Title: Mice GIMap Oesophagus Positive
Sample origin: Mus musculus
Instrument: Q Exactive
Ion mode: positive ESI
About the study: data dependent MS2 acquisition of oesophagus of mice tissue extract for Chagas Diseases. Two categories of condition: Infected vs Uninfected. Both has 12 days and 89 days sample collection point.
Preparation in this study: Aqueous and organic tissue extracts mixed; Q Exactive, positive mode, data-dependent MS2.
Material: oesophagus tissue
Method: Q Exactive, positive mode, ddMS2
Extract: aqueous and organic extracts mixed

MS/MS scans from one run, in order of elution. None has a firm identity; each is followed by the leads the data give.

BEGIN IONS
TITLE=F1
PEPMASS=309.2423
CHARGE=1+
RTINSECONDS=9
55.0546 589 C4H7+
57.0701 412 C4H9+
67.0544 784 C5H7+
69.0701 579 C5H9+
71.0857 599 C5H11+
79.0542 585 C6H7+
81.0700 981 C6H9+
93.0699 765 C7H9+
95.0855 999 C7H11+
97.1013 421 C7H13+
107.0856 389 C8H11+
109.1012 659 C8H13+
277.2164 888 C18H29O2+ (loss of CH4O)
291.1962 460
END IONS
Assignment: Tentatively the lipid FA 18:3;O methyl ester (C19H32O3, [M+H]+). (p = 0.63)

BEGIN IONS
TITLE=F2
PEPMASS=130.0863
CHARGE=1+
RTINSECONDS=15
56.0498 49 C3H6N+ (loss of C3H6O2)
84.0444 894 C4H6NO+ (loss of C2H6O)
84.0808 999 C5H10N+ (loss of CH2O2)
130.0863 254 C6H12NO2+ precursor
END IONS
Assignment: Tentatively Pipecolic acid, O=C(O)C1CCCCN1 (C6H11NO2, [M+H]+). Likely class: Carboxylic acids and derivatives. (p = 0.70).
Ranked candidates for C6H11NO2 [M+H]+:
Pipecolic acid, O=C(O)C1CCCCN1, p=70%
other, p=30%

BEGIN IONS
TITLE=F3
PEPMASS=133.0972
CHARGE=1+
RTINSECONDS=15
70.0652 634 C4H8N+ (loss of CH5NO2)
87.0263 25
87.0553 31
88.0588 41
90.0549 548 C3H8NO2+ (loss of C2H5N)
91.0582 999
115.0700 34
115.0865 26
116.0706 196 C5H10NO2+ (loss of NH3)
END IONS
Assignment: Composition C5H13N2O2+; not identified further. Likely class: Carboxylic acids and derivatives. (p = 1.00)

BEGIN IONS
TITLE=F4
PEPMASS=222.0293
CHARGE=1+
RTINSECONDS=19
70.0652 53 C4H8N+
71.0729 52
72.0809 20
84.0808 77 C5H10N+
86.0964 675 C5H12N+
104.1070 487 C5H14NO+ choline
105.1103 408
133.0347 29
134.0355 53
161.0292 67
162.0309 160
162.9556 537 C2H5KO4P+ (loss of C3H9N)
164.0289 51
222.0294 999 C5H14KNO4P+ precursor
END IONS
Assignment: Likely Phosphocholine, C[N+](C)(C)CCOP(=O)([O-])O (C5H14NO4P, [M+K]+). Likely class: Organic phosphoric acids and derivatives. (p = 0.79).
Ranked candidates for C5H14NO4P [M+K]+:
Phosphocholine, C[N+](C)(C)CCOP(=O)([O-])O, p=79%
other, p=21%

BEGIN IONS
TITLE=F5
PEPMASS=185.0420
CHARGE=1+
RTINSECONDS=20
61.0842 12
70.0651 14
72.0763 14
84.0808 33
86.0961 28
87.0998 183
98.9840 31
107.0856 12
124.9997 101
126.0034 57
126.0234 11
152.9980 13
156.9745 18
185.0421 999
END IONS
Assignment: No formula scored well. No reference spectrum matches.

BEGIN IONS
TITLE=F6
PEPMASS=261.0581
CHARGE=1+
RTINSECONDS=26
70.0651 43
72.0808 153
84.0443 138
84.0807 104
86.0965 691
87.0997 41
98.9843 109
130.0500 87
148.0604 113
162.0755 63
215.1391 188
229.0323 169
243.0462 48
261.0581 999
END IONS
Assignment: Neutral losses: CH4O to 229.0323. Low-mass fragments fit 130.0500 C5H8NO3+, 84.0443 C4H6NO+, 70.0651 C4H8N+. Possible markers: 84.0443 (glutamate or glutamine fragment). No formula scored well. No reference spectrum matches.

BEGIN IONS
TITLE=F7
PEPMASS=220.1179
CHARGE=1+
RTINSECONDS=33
60.0447 320 C2H6NO+
72.0445 119 C3H6NO+
84.0444 165 C4H6NO+
85.0647 112 C5H9O+
86.0963 183 C5H12N+
87.0997 182
90.0550 999 C3H8NO2+
116.0341 160 C4H6NO3+ (*C(=O)NCCC(=O)O)
124.0759 198 C7H10NO+ (loss of C2H8O4)
133.1055 154
142.0324 257
184.0970 216 C9H14NO3+ (loss of 2 H2O)
202.1075 359 C9H16NO4+ (loss of H2O)
220.1178 566 C9H18NO5+ precursor
END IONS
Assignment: Likely pantothenic acid, CC(C)(CO)C(O)C(=O)NCCC(=O)O (C9H17NO5, [M+H]+). (p = 0.82).
Ranked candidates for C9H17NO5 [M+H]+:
pantothenic acid, CC(C)(CO)C(O)C(=O)NCCC(=O)O, p=82%
other, p=18%

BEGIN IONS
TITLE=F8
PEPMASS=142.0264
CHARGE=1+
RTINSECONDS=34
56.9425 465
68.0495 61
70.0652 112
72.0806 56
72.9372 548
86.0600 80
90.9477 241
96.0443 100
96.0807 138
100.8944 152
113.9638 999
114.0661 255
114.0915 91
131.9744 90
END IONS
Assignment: Reads as inorganic or metal-containing ion. (p = 0.80)

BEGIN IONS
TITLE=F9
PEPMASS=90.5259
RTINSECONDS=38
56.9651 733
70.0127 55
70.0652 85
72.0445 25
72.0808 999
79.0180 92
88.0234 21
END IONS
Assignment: No formula scored well. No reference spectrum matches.

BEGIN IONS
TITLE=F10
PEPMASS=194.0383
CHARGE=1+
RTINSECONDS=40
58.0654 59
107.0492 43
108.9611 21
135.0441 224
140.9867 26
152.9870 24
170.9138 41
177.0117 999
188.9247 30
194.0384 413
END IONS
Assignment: Reads as iron adduct ion (FeC9H14O+). (p = 0.66)

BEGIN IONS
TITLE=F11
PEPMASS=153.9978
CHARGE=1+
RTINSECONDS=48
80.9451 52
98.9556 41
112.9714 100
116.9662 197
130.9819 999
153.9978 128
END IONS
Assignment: Reads as inorganic or metal-containing ion. (p = 0.80)

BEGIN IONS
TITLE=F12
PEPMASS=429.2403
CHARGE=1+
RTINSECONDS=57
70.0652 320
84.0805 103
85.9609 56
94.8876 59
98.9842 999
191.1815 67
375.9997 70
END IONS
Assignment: Low-mass fragments fit 84.0805 C5H10N+, 70.0652 C4H8N+. Possible markers: 70.0652 (proline immonium). No formula scored well. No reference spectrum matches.

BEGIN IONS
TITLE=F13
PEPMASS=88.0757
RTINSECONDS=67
53.0390 26 C4H5+ (loss of H2O + NH3)
55.0546 8
58.0655 11
60.0447 26 C2H6NO+ (loss of C2H4)
70.0288 8
70.0653 322 C4H8N+ (loss of H2O)
71.0129 61
71.0493 30 C4H7O+ (loss of NH3)
88.0757 999 C4H10NO+ precursor
END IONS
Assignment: Composition C4H10NO+; not identified further. This scan alone may not settle the call. (p = 0.97)

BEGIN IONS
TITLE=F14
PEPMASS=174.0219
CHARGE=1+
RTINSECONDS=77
56.0498 34
58.9953 60 C2H3S+
61.0109 37
86.0059 999 C3H4NS+ (loss of C3H4O3)
104.0532 41
110.1046 47
120.0236 38
128.0165 542 C5H6NOS+ (loss of CH2O2)
132.0114 307 C4H6NO2S+ (loss of C2H2O)
132.0809 59
133.0076 176
146.0601 75
151.0183 83
174.0220 347 C6H8NO3S+ precursor
END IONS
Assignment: Tentative composition C6H8NO3S+. (p = 0.53).
Ranked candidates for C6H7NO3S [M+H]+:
CC(=O)C1=NC(C(=O)O)CS1 (in silico), p=13%
other, p=87%

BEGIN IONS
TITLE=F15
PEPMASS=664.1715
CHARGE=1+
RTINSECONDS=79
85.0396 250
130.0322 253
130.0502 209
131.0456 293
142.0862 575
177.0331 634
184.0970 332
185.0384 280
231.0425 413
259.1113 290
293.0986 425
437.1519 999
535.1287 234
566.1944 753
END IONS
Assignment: Neutral losses: H3PO4 to 566.1944, C5H7NO3 to 535.1287. Low-mass fragments fit 142.0862 C7H12NO2+, 130.0502 C5H8NO3+, 85.0396 C3H5N2O+. No formula scored well. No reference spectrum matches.

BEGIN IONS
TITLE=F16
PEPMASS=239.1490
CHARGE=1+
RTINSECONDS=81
55.0546 272 C4H7+
57.0703 449 C4H9+
67.0544 410 C5H7+
69.0701 223 C5H9+
81.0699 555 C6H9+
83.0856 212 C6H11+
89.0597 999 C4H9O2+
93.0700 244 C7H9+
95.0856 541 C7H11+
105.0698 171 C8H9+
109.1009 230 C8H13+
133.0861 518 C6H13O3+
164.9846 238
221.1538 179
END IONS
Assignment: Tentative composition C10H23O6+. (p = 0.80).
Ranked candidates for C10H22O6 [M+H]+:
5-(2-hydroxyethyl)octane-1,1,1,7,8-pentol, OCCC(CCCC(O)(O)O)CC(O)CO, p=4%
4-methylnonane-1,2,3,7,8,9-hexol, CC(CCC(O)C(O)CO)C(O)C(O)CO, p=4%
4-(2,3-dihydroxypropyl)heptane-1,2,6,7-tetrol, OCC(O)CC(CC(O)CO)CC(O)CO, p=4%
other, p=88%

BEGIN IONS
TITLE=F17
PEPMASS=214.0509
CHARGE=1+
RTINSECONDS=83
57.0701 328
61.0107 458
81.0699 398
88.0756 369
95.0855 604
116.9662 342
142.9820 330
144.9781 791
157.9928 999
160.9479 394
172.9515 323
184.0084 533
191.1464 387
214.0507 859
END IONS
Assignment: Composition C7H13NNaO3S+; not identified further. Another ion of the same compound would help confirm this.

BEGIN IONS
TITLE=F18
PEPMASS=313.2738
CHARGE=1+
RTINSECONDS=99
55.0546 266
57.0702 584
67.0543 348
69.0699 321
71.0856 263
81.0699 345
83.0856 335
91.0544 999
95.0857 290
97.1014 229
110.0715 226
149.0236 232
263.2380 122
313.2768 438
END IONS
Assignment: Low-mass fragments fit 110.0715 C5H8N3+, 97.1014 C7H13+, 95.0857 C7H11+, 91.0544 C7H7+, 83.0856 C6H11+, 81.0699 C6H9+, 71.0856 C5H11+, 69.0699 C5H9+, 67.0543 C5H7+, 57.0702 C4H9+, 55.0546 C4H7+. Possible markers: 110.0715 (histidine immonium), 91.0544 (benzyl or tropylium). No formula scored well. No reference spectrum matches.

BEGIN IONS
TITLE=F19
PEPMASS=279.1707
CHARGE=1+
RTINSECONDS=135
69.0700 102 C5H9+
86.0964 999 C5H12N+
120.0807 278 C8H10N+
149.0233 65 C8H5O3+
166.0862 57 C9H12NO2+
279.1703 77 C15H23N2O3+ precursor
END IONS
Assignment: [M+H]+ of C15H22N2O3; a weak lead is H-Leu-Phe-OH, CC(C)CC(N)C(=O)NC(Cc1ccccc1)C(=O)O or something close to it. Likely class: Carboxylic acids and derivatives. (p = 0.52).
Ranked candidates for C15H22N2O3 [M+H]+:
H-Leu-Phe-OH, CC(C)CC(N)C(=O)NC(Cc1ccccc1)C(=O)O, p=52%
H-Ile-Phe, CCC(C)C(N)C(=O)NC(Cc1ccccc1)C(=O)O, p=6%
other, p=42%

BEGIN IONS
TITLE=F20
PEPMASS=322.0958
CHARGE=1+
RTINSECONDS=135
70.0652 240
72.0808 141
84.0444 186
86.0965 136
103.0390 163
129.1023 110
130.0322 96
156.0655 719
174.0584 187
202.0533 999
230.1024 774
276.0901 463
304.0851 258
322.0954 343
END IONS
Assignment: Neutral losses: H2O to 304.0851, CH2O2 to 276.0901. Tentative formulas, best first: C12H20NO7S+ 0.84. Top candidate: [M+H]+ of C12H19NO7S. Assuming C12H20NO7S+: main product ions: 304.0851 C12H18NO6S+, 276.0901 C11H18NO5S+, 230.1024 C10H16NO5+, 202.0533 C8H12NO3S+, 174.0584 C7H12NO2S+, 156.0655 C7H10NO3+, 130.0322 C5H8NOS+, 103.0390 C4H7O3+, 86.0965 C5H12N+, 84.0444 C4H6NO+, 72.0808 C4H10N+, 70.0652 C4H8N+. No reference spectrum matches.

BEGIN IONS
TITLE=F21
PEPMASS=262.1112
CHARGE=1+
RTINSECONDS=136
58.9953 152 C2H3S+
79.0543 162 C6H7+
81.0699 280 C6H9+
86.0059 177 C3H4NS+
95.0492 123 C6H7O+
97.0107 627 C5H5S+
98.0964 94 C6H12N+
99.0263 122 C5H7S+
132.0114 434 C4H6NO2S+
141.0369 110 C7H9OS+
167.0526 89 C9H11OS+ (loss of C2H9NO3)
184.0791 98 C9H14NOS+ (loss of C2H6O3)
245.0842 374 C11H17O4S+ (loss of NH3)
262.1107 999 C11H20NO4S+ precursor
END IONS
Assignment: Ion C11H20NO4S+, likely [M+H]+ of C11H19NO4S; structure open. (p = 0.81).
Ranked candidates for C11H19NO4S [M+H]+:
COC(=O)CCCCCC1NC(C(=O)O)CS1 (in silico), p=19%
other, p=81%

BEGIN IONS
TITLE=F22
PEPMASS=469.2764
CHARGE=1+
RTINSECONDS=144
69.0700 135 C5H9+
70.0652 76 C4H8N+
72.0809 28 C4H10N+
84.0808 34 C5H10N+
86.0964 55 C5H12N+
96.0808 332 C6H10N+
110.0714 43 C5H8N3+
113.1072 41 C6H13N2+
120.0810 46 C8H10N+
139.0868 52 C7H11N2O+
313.1859 29
433.2562 26 C21H33N6O4+ (loss of 2 H2O)
451.2668 79 C21H35N6O5+ (loss of H2O)
469.2771 999 C21H37N6O6+ precursor
END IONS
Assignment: Tentatively O=C(O)CCCCCNc1nc(NCCCCCC(=O)O)nc(NCCCCCC(=O)O)n1 (C21H36N6O6, [M+H]+). (p = 0.63).
Ranked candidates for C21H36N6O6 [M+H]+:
O=C(O)CCCCCNc1nc(NCCCCCC(=O)O)nc(NCCCCCC(=O)O)n1, p=63%
CCC(CCNc1nc(NCCC(CC)C(=O)O)nc(NCCC(CC)C(=O)O)n1)C(=O)O, p=4%
other, p=33%

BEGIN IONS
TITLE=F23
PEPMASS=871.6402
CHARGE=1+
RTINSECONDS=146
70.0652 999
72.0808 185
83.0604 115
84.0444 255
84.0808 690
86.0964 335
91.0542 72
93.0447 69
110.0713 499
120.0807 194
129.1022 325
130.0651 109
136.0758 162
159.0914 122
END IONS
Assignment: Low-mass fragments fit 159.0914 C10H11N2+, 136.0758 C8H10NO+, 130.0651 C9H8N+, 129.1022 C6H13N2O+, 120.0807 C8H10N+, 110.0713 C5H8N3+, 93.0447 C5H5N2+, 91.0542 C7H7+, 86.0964 C5H12N+, 84.0808 C5H10N+, 84.0444 C4H6NO+, 83.0604 C4H7N2+, 72.0808 C4H10N+, 70.0652 C4H8N+. Possible markers: 136.0758 (tyrosine immonium), 120.0807 (phenylalanine immonium), 110.0713 (histidine immonium). No formula scored well. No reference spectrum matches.

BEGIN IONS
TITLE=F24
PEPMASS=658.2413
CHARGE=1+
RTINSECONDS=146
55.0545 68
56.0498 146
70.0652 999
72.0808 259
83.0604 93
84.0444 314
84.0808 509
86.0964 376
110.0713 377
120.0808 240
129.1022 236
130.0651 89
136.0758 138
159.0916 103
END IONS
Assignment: Low-mass fragments fit 159.0916 C10H11N2+, 136.0758 C8H10NO+, 130.0651 C9H8N+, 129.1022 C6H13N2O+, 120.0808 C8H10N+, 110.0713 C5H8N3+, 86.0964 C5H12N+, 84.0808 C5H10N+, 84.0444 C4H6NO+, 83.0604 C4H7N2+, 72.0808 C4H10N+, 70.0652 C4H8N+, 56.0498 C3H6N+, 55.0545 C4H7+. Possible markers: 120.0808 (phenylalanine immonium), 110.0713 (histidine immonium), 86.0964 (leucine or isoleucine immonium). Tentative formulas, best first: C23H40N5O17+ 0.25; C26H41N3NaO15+ 0.09. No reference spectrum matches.

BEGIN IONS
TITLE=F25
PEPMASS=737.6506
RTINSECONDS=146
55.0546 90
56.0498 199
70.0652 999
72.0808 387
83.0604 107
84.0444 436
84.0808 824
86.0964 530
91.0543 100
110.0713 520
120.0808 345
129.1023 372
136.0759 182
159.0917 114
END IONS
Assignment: Low-mass fragments fit 159.0917 C10H11N2+, 136.0759 C8H10NO+, 129.1023 C6H13N2O+, 120.0808 C8H10N+, 110.0713 C5H8N3+, 91.0543 C7H7+, 86.0964 C5H12N+, 84.0808 C5H10N+, 84.0444 C4H6NO+, 83.0604 C4H7N2+, 72.0808 C4H10N+, 70.0652 C4H8N+, 56.0498 C3H6N+, 55.0546 C4H7+. Possible markers: 136.0759 (tyrosine immonium), 120.0808 (phenylalanine immonium), 110.0713 (histidine immonium). Tentative formulas, best first: C43H85N4O5+ 0.19. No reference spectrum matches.

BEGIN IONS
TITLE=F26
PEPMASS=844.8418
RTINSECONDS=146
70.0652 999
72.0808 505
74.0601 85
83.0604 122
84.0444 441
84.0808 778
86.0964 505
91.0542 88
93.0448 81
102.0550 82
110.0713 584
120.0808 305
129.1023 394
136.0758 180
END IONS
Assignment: Low-mass fragments fit 136.0758 C8H10NO+, 129.1023 C6H13N2O+, 120.0808 C8H10N+, 110.0713 C5H8N3+, 102.0550 C4H8NO2+, 93.0448 C5H5N2+, 91.0542 C7H7+, 86.0964 C5H12N+, 84.0808 C5H10N+, 84.0444 C4H6NO+, 83.0604 C4H7N2+, 74.0601 C3H8NO+, 72.0808 C4H10N+, 70.0652 C4H8N+. Possible markers: 136.0758 (tyrosine immonium), 120.0808 (phenylalanine immonium), 110.0713 (histidine immonium). No formula scored well. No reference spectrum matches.

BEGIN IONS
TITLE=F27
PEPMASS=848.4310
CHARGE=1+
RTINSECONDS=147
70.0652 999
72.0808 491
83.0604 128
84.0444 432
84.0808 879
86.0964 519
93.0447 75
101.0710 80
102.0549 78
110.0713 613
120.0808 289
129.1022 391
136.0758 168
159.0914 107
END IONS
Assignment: Low-mass fragments fit 159.0914 C10H11N2+, 136.0758 C8H10NO+, 129.1022 C6H13N2O+, 120.0808 C8H10N+, 110.0713 C5H8N3+, 102.0549 C4H8NO2+, 101.0710 C4H9N2O+, 93.0447 C5H5N2+, 86.0964 C5H12N+, 84.0808 C5H10N+, 84.0444 C4H6NO+, 83.0604 C4H7N2+, 72.0808 C4H10N+, 70.0652 C4H8N+. Possible markers: 136.0758 (tyrosine immonium), 120.0808 (phenylalanine immonium), 110.0713 (histidine immonium). No formula scored well. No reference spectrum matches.

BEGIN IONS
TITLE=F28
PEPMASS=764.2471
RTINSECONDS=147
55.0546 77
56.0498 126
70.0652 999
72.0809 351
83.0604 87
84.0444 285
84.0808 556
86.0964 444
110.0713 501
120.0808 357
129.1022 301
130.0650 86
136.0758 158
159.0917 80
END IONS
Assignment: Low-mass fragments fit 159.0917 C10H11N2+, 136.0758 C8H10NO+, 130.0650 C9H8N+, 129.1022 C6H13N2O+, 120.0808 C8H10N+, 110.0713 C5H8N3+, 86.0964 C5H12N+, 84.0808 C5H10N+, 84.0444 C4H6NO+, 83.0604 C4H7N2+, 72.0809 C4H10N+, 70.0652 C4H8N+, 56.0498 C3H6N+, 55.0546 C4H7+. Possible markers: 136.0758 (tyrosine immonium), 120.0808 (phenylalanine immonium), 110.0713 (histidine immonium). No formula scored well. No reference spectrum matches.

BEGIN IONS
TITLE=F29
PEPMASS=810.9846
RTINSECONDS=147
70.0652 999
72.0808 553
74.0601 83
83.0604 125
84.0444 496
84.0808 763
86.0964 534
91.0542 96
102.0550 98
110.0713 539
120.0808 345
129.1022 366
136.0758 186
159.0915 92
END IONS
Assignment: Low-mass fragments fit 159.0915 C10H11N2+, 136.0758 C8H10NO+, 129.1022 C6H13N2O+, 120.0808 C8H10N+, 110.0713 C5H8N3+, 102.0550 C4H8NO2+, 91.0542 C7H7+, 86.0964 C5H12N+, 84.0808 C5H10N+, 84.0444 C4H6NO+, 83.0604 C4H7N2+, 74.0601 C3H8NO+, 72.0808 C4H10N+, 70.0652 C4H8N+. Possible markers: 136.0758 (tyrosine immonium), 120.0808 (phenylalanine immonium), 110.0713 (histidine immonium). No formula scored well. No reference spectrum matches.
